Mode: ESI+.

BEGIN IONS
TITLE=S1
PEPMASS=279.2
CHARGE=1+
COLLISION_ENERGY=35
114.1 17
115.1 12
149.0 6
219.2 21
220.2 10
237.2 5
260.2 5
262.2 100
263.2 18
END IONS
Tentative composition C15H23N2O3+. The call may need more than this one scan. Elutes at 1124 s.

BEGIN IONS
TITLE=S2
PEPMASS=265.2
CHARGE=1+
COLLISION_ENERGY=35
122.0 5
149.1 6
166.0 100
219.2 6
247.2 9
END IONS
Tentative composition C14H21N2O3+. The call may need more than this one scan. Confidence 0.83. Elutes at 1132 s.

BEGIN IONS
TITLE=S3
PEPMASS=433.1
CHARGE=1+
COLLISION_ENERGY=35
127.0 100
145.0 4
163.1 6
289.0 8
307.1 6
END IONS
Tentative composition C18H25O12+. The call may need more than this one scan. Confidence 0.79. Elutes at 1117 s.

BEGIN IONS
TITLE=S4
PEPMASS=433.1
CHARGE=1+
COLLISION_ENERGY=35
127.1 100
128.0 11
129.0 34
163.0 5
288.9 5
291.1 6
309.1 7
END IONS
Tentative composition C18H25O12+. The call may need more than this one scan. Elutes at 1116 s.

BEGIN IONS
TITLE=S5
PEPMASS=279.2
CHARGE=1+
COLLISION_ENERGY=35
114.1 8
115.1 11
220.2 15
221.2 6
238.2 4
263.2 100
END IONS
Tentative composition C15H23N2O3+. The call may need more than this one scan. Elutes at 1127 s.

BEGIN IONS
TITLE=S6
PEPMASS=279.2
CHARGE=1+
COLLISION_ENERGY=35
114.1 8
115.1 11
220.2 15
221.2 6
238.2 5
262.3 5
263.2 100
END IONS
Tentative composition C15H23N2O3+. The call may need more than this one scan. Elutes at 1131 s.

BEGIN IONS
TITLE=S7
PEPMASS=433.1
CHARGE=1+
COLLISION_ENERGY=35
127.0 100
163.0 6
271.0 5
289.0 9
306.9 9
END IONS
Tentative composition C18H25O12+. The call may need more than this one scan. Elutes at 1119 s.

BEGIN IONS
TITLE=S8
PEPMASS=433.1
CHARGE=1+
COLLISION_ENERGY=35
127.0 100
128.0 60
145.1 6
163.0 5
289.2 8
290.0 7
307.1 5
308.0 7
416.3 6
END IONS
Tentative composition C18H25O12+. The call may need more than this one scan. Elutes at 1118 s.

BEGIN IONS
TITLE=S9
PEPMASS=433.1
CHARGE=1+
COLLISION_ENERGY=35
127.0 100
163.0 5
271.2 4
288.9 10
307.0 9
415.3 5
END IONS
Tentative composition C18H25O12+. The call may need more than this one scan. Elutes at 1122 s.

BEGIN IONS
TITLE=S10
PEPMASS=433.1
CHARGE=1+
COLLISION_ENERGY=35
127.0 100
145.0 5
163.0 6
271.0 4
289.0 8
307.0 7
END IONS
Tentative composition C18H25O12+. The call may need more than this one scan. Elutes at 1116 s.

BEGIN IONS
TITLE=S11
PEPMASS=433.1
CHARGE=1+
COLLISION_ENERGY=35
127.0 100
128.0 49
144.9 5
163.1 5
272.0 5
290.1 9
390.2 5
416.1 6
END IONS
Tentative composition C18H25O12+. The call may need more than this one scan. Elutes at 1120 s.

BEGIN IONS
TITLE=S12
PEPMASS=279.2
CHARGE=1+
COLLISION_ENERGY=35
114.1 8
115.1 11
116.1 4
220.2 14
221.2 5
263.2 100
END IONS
Tentative composition C15H23N2O3+. The call may need more than this one scan. Elutes at 1129 s.

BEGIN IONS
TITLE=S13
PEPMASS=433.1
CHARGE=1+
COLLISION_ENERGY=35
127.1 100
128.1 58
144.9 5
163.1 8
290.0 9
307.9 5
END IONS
Tentative composition C18H25O12+. The call may need more than this one scan. Elutes at 1116 s.

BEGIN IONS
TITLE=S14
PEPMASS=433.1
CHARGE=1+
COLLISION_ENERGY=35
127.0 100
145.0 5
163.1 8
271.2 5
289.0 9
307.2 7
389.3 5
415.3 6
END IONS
Tentative composition C18H25O12+. The call may need more than this one scan. Elutes at 1125 s.

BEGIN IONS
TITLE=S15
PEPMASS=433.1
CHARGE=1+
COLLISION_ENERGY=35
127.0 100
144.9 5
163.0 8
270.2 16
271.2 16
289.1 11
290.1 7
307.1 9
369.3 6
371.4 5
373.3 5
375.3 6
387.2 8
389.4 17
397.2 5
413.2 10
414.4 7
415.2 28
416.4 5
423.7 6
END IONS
Tentative composition C18H25O12+. The call may need more than this one scan. Confidence 0.80. Elutes at 1129 s.

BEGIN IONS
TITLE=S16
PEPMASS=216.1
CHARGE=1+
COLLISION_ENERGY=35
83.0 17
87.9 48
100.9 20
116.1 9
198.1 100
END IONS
Tentative composition C9H14NO5+. The call may need more than this one scan. Elutes at 1125 s.

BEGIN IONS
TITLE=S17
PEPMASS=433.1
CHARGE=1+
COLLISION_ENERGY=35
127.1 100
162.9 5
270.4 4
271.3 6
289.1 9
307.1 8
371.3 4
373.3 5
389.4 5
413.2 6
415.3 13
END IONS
Tentative composition C18H25O12+. The call may need more than this one scan. Elutes at 1127 s.

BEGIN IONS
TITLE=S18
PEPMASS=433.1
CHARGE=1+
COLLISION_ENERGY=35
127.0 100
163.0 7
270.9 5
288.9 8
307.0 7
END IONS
Tentative composition C18H25O12+. The call may need more than this one scan. Elutes at 1120 s.

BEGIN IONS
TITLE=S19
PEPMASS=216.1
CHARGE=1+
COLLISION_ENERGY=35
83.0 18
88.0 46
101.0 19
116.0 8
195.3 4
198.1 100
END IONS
Tentative composition C9H14NO5+. The call may need more than this one scan. Elutes at 1127 s.

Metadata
Listed for the study as a whole: Medicago truncatula, blank sample
Instrument: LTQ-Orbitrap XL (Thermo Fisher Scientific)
Run details: treatment: 18O-labeled; organism: Medicago truncatula; tissue: shoot
Title: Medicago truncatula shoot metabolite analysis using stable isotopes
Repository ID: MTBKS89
